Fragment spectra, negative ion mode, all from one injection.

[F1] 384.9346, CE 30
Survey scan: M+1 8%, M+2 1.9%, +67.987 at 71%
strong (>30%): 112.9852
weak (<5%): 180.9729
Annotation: Probably not a sample metabolite as such: salt cluster ion, C6O6F9Na2-. Confidence 0.96. RT 871 s.

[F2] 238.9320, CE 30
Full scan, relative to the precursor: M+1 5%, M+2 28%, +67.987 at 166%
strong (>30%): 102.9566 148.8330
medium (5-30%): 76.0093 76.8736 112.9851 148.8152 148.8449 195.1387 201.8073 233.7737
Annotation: Likely inorganic or metal-containing ion. Confidence 0.80. RT 930 s.

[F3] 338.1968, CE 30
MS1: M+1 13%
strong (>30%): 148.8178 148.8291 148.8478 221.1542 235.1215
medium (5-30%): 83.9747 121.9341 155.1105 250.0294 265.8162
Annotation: Tentative composition C18H28NO5-. This scan alone may not settle the call. Much of the strong signal is not assigned to this ion. RT 886 s.

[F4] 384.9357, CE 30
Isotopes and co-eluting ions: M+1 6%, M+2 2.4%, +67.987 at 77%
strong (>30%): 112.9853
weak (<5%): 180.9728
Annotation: Probably not a sample metabolite as such: salt cluster ion, C6O6F9Na2-. Confidence 0.96. RT 907 s.

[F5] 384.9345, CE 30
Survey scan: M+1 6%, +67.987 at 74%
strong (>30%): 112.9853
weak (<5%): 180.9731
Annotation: Likely inorganic or metal-containing ion. Confidence 0.80. RT 875 s.

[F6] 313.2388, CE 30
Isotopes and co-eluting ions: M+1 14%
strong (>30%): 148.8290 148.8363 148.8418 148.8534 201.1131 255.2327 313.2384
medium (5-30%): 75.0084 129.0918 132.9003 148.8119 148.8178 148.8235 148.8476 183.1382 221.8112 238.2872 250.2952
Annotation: Composition C18H33O4-; not identified further. Much of the strong signal is not assigned to this ion. RT 931 s.

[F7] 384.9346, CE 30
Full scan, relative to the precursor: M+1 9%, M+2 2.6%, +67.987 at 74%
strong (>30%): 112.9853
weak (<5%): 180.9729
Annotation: Probably not a sample metabolite as such: salt cluster ion, C6O6F9Na2-. Confidence 0.96. RT 893 s.

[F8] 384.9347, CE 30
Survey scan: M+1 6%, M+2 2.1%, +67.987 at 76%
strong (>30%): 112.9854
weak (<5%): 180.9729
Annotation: Probably not a sample metabolite as such: salt cluster ion, C6O6F9Na2-. Confidence 0.96. RT 866 s.

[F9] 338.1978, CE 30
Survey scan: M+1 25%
strong (>30%): 221.1544 [C14H21O2-] 235.1213 [C13H17NO3-•]
medium (5-30%): 76.5500 76.8647 100.0583 100.1671 166.7208 173.4901
Annotation: Tentative composition C18H28NO5-. This scan alone may not settle the call. Confidence 0.73. RT 927 s.

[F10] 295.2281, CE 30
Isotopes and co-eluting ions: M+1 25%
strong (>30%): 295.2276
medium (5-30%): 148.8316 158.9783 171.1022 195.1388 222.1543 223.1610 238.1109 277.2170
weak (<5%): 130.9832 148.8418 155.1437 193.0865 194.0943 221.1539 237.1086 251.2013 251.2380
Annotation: Composition C18H31O3-; not identified further. RT 905 s.

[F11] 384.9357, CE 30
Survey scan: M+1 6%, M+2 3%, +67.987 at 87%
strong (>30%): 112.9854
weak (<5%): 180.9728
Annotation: Probably not a sample metabolite as such: salt cluster ion, C6O6F9Na2-. Confidence 0.96. RT 929 s.

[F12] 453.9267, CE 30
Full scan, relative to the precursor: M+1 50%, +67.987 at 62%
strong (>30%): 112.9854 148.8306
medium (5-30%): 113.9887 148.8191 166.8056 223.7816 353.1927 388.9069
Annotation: Likely inorganic or metal-containing ion. Confidence 0.80. RT 933 s.

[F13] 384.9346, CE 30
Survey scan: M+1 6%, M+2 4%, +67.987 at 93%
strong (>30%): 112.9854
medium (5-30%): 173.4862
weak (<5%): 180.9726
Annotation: Probably not a sample metabolite as such: salt cluster ion, C6O6F9Na2-. Confidence 0.96. RT 884 s.

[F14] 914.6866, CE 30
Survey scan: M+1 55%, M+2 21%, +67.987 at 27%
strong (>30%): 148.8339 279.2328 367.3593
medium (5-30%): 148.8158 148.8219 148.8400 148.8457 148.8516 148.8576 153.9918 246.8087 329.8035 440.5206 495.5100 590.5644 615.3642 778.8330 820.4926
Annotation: Composition C51H97NO10P-; not identified further. Much of the strong signal is not assigned to this ion. RT 929 s.

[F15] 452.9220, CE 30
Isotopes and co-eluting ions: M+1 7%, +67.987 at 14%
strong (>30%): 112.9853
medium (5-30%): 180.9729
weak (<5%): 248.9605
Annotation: Probably not a sample metabolite as such: salt cluster ion, C7H7O14Na6-. Confidence 0.96. RT 901 s.

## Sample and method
Species: Helicoverpa armigera
MS platform: Thermo Fusion Tribrid Orbitrap
Study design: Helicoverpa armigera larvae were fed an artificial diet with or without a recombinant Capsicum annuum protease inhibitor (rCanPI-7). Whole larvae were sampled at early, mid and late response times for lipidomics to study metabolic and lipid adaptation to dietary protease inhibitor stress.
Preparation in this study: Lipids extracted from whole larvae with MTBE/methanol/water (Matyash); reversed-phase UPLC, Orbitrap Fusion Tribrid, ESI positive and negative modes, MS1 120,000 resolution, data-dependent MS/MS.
Sample: material: whole larvae; time: early response (0.5-6 h); treatment: artificial diet with rCanPI-7 protease inhibitor; method: negative mode; medium: artificial diet
Dataset: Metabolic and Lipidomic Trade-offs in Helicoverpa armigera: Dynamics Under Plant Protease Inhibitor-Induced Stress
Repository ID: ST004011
